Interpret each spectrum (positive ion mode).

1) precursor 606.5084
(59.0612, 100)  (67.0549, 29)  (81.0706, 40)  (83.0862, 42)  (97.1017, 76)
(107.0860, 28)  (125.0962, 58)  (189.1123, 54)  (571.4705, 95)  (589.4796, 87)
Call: Tentative composition C37H68NO5+. Retention time: 346 s.
Peak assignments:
  67.0549 C5H7+
  81.0706 C6H9+
  83.0862 C6H11+
  97.1017 C7H13+
  107.0860 C8H11+
  125.0962 C8H13O+
  189.1123 C9H17O4+

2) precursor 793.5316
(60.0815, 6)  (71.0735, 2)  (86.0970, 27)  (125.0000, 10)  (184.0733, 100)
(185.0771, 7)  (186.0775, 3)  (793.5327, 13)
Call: Low-mass fragments fit 86.0970 C5H12N+, 60.0815 C3H10N+. Formula: undetermined. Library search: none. Retention time: 337 s.

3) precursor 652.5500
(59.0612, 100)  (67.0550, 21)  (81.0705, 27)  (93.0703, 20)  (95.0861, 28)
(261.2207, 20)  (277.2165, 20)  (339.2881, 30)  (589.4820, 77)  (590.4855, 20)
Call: The ion is C39H74NO6+. Class: Glycerolipids. Retention time: 366 s.
Peak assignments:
  67.0550 C5H7+
  81.0705 C6H9+
  93.0703 C7H9+
  95.0861 C7H11+
  277.2165 C18H29O2+
  589.4820 C37H65O5+ (loss of C2H9NO)

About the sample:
Organism or sample type: Homo sapiens
This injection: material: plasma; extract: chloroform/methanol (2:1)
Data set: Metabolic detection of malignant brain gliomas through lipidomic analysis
